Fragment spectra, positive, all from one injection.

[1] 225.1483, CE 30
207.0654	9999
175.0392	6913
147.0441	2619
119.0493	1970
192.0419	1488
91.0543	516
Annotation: Ion formula probably C13H21O3+. Another ion of the same compound would help confirm this. Some main peaks are unassigned, so the spectrum may be mixed. The spectrum may be mixed. Elutes at 175 s.

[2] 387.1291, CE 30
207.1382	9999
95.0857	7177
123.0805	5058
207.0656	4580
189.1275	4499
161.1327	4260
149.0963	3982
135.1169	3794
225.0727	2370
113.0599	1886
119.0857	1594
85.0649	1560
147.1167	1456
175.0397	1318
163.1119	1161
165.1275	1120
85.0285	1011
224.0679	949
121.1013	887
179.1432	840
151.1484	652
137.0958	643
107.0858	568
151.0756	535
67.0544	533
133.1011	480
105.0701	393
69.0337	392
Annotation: [M+H]+ of C17H22O10; a weak lead is Sinapoylhexoside, COc1cc(C=CC(=O)OC2OC(CO)C(O)C(O)C2O)cc(OC)c1O or something close to it. The spectrum may be mixed. Elutes at 177 s.
Fragment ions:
67.0544: C5H7+
85.0285: C4H5O2+
85.0649: C5H9O+
95.0857: C7H11+
107.0858: C8H11+
113.0599: C6H9O2+
119.0857: C9H11+
121.1013: C9H13+
123.0805: C8H11O+
133.1011: C10H13+
135.1169: C10H15+
137.0958: C9H13O+
147.1167: C11H15+
149.0963: C10H13O+
151.0756: C9H11O2+
151.1484: C11H19+
161.1327: C12H17+
163.1119: C11H15O+
165.1275: C11H17O+
175.0397: C10H7O3+
179.1432: C12H19O+
189.1275: C13H17O+
207.0656: C11H11O4+
207.1382: C13H19O2+

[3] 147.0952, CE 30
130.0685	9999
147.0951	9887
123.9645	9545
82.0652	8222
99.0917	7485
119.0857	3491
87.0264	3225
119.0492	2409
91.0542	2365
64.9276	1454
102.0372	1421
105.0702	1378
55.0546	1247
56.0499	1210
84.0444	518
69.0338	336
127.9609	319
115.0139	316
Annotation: C6H15N2S+; most likely C6H14N2S as [M+H]+. No structure assigned. Elutes at 177 s.
Fragment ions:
55.0546: C4H7+
56.0499: C3H6N+
82.0652: C5H8N+
87.0264: C4H7S+
99.0917: C5H11N2+
102.0372: C4H8NS+
130.0685: C6H12NS+
147.0951: C6H15N2S+ precursor
Structure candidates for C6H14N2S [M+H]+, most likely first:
5-methylsulfanylpentanimidamide, CSCCCCC(=N)N, p=16%
4-methylsulfanylpiperidin-1-amine, CSC1CCN(N)CC1, p=4%
not listed, p=80%

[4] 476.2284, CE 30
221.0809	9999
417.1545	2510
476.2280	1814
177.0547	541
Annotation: Ion formula probably C25H34NO8+. Elutes at 178 s.
Fragment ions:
177.0547: C10H9O3+
221.0809: C12H13O4+
417.1545: C22H25O8+
476.2280: C25H34NO8+ precursor

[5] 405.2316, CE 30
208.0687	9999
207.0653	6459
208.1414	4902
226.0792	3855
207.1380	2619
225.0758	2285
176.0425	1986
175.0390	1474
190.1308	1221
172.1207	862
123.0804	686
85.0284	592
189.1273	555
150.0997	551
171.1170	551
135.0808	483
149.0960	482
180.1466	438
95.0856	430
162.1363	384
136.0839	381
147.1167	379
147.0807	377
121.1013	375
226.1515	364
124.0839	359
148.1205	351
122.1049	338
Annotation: Ion formula C19H34NO8+; adduct and structure open. What was isolated is the M+1 isotope of that ion. Elutes at 178 s.

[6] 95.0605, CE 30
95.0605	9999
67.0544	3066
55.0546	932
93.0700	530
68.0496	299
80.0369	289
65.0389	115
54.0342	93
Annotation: C5H7N2+; most likely C5H6N2 as [M+H]+. No structure assigned. The spectrum may be mixed. Elutes at 179 s.

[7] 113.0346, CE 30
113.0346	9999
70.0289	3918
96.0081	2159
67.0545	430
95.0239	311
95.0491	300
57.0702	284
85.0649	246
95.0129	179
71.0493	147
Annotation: [M+H]+ of C4H4N2O2, probably Uracil, O=c1cc[nH]c(=O)[nH]1. Class: Diazines. Elutes at 180 s.
Fragment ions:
70.0289: C3H4NO+
95.0239: C4H3N2O+
96.0081: C4H2NO2+
113.0346: C4H5N2O2+ precursor
Structure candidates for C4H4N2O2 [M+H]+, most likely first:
Uracil, O=c1cc[nH]c(=O)[nH]1, p=80%
not listed, p=20%

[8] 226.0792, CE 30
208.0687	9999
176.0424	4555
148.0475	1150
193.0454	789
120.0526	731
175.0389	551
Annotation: Ion formula C11H13O5+; adduct and structure open. What was isolated is the M+1 isotope of that ion. Elutes at 180 s.

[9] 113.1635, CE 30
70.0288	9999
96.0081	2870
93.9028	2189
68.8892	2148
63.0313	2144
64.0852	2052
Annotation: Unknown. Elutes at 183 s.

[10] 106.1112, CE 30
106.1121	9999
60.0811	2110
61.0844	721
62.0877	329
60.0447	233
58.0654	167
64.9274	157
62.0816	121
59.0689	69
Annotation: By mass alone: 60.0811 C3H10N+. Elutes at 183 s.

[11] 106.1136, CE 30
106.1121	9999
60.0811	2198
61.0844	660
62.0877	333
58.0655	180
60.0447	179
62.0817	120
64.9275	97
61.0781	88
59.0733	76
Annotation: No confident match or formula. Elutes at 184 s.

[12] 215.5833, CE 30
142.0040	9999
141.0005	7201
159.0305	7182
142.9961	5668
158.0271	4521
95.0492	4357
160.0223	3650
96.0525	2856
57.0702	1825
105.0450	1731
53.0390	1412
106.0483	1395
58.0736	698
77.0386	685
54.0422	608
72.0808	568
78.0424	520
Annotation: Not annotated. The spectrum may be mixed. Elutes at 185 s.

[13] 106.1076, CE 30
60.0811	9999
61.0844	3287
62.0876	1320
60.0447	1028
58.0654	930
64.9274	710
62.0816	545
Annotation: Not annotated. The spectrum may be mixed. Elutes at 186 s.

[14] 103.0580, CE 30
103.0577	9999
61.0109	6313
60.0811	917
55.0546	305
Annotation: Ion formula probably C5H11S+. Elutes at 187 s.
Fragment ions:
55.0546: C4H7+
61.0109: C2H5S+
103.0577: C5H11S+ precursor

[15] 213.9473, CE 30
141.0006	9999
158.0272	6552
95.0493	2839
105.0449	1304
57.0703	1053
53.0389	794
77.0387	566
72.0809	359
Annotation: No confident match or formula. The spectrum may be mixed. Elutes at 188 s.

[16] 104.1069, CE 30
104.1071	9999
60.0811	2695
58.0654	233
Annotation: [M]+ of C5H14NO: Choline, C[N+](C)(C)CCO. Elutes at 189 s.
Fragment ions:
58.0654: C3H8N+ dimethyliminium
60.0811: C3H10N+ protonated trimethylamine
104.1071: C5H14NO+ precursor
Structure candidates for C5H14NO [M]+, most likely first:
Choline, C[N+](C)(C)CCO, p=93%
not listed, p=7%

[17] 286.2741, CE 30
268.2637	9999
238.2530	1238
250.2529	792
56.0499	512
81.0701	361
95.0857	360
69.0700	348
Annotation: C17H36NO2+; most likely C17H35NO2 as [M+H]+. No structure assigned. Class: Organooxygen compounds. Elutes at 189 s.
Fragment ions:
56.0499: C3H6N+
238.2530: C16H32N+
250.2529: C17H32N+
268.2637: C17H34NO+

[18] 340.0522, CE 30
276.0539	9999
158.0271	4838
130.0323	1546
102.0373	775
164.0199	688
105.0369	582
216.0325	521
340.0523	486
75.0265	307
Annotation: Formula candidates: C11H18NO7S2+, score 0.35. Elutes at 191 s.

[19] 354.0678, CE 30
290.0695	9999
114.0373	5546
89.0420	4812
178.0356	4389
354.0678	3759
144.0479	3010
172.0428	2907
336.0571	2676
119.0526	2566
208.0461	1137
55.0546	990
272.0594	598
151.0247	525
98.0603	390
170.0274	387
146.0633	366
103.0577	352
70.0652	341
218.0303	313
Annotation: Formula candidates: C12H20NO7S2+, score 0.67. If C12H20NO7S2+: main product ions: 336.0571 C12H18NO6S2+, 290.0695 C11H16NO6S+, 272.0594 C11H14NO5S+, 172.0428 C7H10NO2S+, 144.0479 C6H10NOS+, 119.0526 C5H11OS+, 114.0373 C5H8NS+, 89.0420 C4H9S+, 55.0546 C4H7+. Neutral losses: H2O to 336.0571, C6H8O6 to 178.0356. Elutes at 191 s.

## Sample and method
Sample origin: Arabidopsis thaliana
MS platform: Thermo Q Exactive HF hybrid Orbitrap
Material: plant tissue
Method: HILIC amide, positive mode
Data set: Arabidopsis Nit1 knockout metabolomics
Repository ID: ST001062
